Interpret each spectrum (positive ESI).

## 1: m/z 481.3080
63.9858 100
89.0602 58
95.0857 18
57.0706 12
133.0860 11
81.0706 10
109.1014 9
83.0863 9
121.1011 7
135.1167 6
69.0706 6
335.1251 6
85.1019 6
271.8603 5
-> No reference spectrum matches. No formula scored well. By mass alone: 135.1167 C10H15+, 133.0860 C6H13O3+, 121.1011 C9H13+, 109.1014 C8H13+, 95.0857 C7H11+, 89.0602 C4H9O2+, 85.1019 C6H13+, 81.0706 C6H9+. Often a marker: 89.0602 (polyethylene glycol unit); isomers are possible. Retention 465 s.

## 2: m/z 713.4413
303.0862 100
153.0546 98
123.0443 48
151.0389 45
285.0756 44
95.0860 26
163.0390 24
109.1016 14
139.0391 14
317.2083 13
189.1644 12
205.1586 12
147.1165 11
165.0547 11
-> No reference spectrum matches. No formula scored well. By mass alone: 153.0546 C8H9O3+, 147.1165 C11H15+, 139.0391 C7H7O3+, 123.0443 C7H7O2+, 109.1016 C8H13+, 95.0860 C7H11+. Retention 462 s.

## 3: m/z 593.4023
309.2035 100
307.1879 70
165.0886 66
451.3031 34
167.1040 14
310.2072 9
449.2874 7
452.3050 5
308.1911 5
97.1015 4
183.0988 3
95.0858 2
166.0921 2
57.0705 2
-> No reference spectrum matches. No formula scored well. Retention 475 s.

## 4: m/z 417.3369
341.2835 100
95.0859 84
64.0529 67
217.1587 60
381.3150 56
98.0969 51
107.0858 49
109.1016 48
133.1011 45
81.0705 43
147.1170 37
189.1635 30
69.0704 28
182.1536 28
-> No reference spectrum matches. No formula scored well. By mass alone: 147.1170 C11H15+, 133.1011 C10H13+, 109.1016 C8H13+, 107.0858 C8H11+, 98.0969 C6H12N+, 95.0859 C7H11+, 81.0705 C6H9+, 69.0704 C5H9+. Retention 460 s.

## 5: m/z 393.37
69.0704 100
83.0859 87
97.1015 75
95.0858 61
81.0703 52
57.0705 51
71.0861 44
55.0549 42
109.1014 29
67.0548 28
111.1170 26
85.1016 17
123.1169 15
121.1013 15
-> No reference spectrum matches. No formula scored well. By mass alone: 123.1169 C9H15+, 121.1013 C9H13+, 111.1170 C8H15+, 109.1014 C8H13+, 97.1015 C7H13+, 95.0858 C7H11+, 85.1016 C6H13+, 83.0859 C6H11+, 81.0703 C6H9+, 71.0861 C5H11+, 69.0704 C5H9+, 67.0548 C5H7+, 57.0705 C4H9+. Retention 466 s.

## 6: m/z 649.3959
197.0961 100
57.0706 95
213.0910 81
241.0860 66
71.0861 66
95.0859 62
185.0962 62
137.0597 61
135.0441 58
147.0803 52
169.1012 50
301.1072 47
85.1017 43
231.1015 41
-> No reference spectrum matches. No formula scored well. By mass alone: 169.1012 C13H13+, 95.0859 C7H11+, 85.1017 C6H13+, 71.0861 C5H11+. Retention 478 s.

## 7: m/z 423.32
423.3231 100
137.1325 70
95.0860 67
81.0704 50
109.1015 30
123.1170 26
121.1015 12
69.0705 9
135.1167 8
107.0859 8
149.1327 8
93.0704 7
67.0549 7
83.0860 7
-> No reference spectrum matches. No formula scored well. By mass alone: 149.1327 C11H17+, 137.1325 C10H17+, 135.1167 C10H15+, 123.1170 C9H15+, 121.1015 C9H13+, 109.1015 C8H13+, 107.0859 C8H11+, 95.0860 C7H11+, 93.0704 C7H9+, 83.0860 C6H11+, 81.0704 C6H9+, 69.0705 C5H9+, 67.0549 C5H7+. Retention 473 s.

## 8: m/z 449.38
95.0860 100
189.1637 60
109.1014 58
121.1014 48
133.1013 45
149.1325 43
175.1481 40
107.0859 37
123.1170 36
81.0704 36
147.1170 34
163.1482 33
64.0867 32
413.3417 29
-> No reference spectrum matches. No formula scored well. By mass alone: 163.1482 C12H19+, 149.1325 C11H17+, 147.1170 C11H15+, 133.1013 C10H13+, 123.1170 C9H15+, 121.1014 C9H13+, 109.1014 C8H13+, 107.0859 C8H11+, 95.0860 C7H11+, 81.0704 C6H9+. Retention 475 s.

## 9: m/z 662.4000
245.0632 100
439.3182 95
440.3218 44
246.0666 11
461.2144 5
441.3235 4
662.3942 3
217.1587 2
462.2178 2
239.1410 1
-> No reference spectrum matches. No formula scored well. Retention 474 s.

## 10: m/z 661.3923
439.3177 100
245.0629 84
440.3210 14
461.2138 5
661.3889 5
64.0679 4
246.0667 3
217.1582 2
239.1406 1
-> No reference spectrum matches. No formula scored well. Retention 474 s.

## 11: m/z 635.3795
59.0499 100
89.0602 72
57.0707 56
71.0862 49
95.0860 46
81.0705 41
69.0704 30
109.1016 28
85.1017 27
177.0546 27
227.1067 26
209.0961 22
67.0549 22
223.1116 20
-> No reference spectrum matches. No formula scored well. By mass alone: 109.1016 C8H13+, 95.0860 C7H11+, 89.0602 C4H9O2+, 85.1017 C6H13+, 81.0705 C6H9+, 71.0862 C5H11+, 69.0704 C5H9+, 67.0549 C5H7+. Often a marker: 89.0602 (polyethylene glycol unit); isomers are possible. Retention 473 s.

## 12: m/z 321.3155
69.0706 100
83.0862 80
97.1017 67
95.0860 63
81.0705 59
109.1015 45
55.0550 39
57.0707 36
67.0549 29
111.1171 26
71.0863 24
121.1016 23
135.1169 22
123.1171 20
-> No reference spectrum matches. No formula scored well. By mass alone: 135.1169 C10H15+, 123.1171 C9H15+, 121.1016 C9H13+, 111.1171 C8H15+, 109.1015 C8H13+, 97.1017 C7H13+, 95.0860 C7H11+, 83.0862 C6H11+, 81.0705 C6H9+, 67.0549 C5H7+. Retention 504 s.

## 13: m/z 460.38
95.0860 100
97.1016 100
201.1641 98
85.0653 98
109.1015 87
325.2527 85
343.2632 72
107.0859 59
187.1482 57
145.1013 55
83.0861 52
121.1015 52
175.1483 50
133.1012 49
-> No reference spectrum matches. No formula scored well. By mass alone: 145.1013 C11H13+, 133.1012 C10H13+, 121.1015 C9H13+, 109.1015 C8H13+, 107.0859 C8H11+, 97.1016 C7H13+, 95.0860 C7H11+, 85.0653 C5H9O+, 83.0861 C6H11+. Retention 464 s.

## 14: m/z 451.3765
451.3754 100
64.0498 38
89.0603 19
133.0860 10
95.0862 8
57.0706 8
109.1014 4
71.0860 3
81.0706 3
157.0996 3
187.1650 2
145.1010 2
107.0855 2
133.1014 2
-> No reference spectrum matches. No formula scored well. By mass alone: 145.1010 C11H13+, 133.1014 C10H13+, 133.0860 C6H13O3+, 109.1014 C8H13+, 107.0855 C8H11+, 95.0862 C7H11+, 89.0603 C4H9O2+, 81.0706 C6H9+, 71.0860 C5H11+. Often a marker: 133.0860 (polyethylene glycol unit), 89.0603 (polyethylene glycol unit); isomers are possible. Retention 466 s.

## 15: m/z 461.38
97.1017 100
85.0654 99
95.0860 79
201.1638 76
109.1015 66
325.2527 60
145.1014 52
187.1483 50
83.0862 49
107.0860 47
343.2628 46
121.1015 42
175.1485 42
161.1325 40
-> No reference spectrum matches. No formula scored well. By mass alone: 161.1325 C12H17+, 145.1014 C11H13+, 121.1015 C9H13+, 109.1015 C8H13+, 107.0860 C8H11+, 97.1017 C7H13+, 95.0860 C7H11+, 85.0654 C5H9O+, 83.0862 C6H11+. Retention 465 s.

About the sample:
Organism: Euphorbiaceae
Instrument: Q-Exactive Plus
Preparation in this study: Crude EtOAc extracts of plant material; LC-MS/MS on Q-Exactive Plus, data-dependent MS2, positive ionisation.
Method: Q-Exactive Plus, ddMS2, positive mode
Extract: ethyl acetate
Material: plant crude extract
Setting: New Caledonia
Study: New Caledonian Euphorbiaceae part2
MassIVE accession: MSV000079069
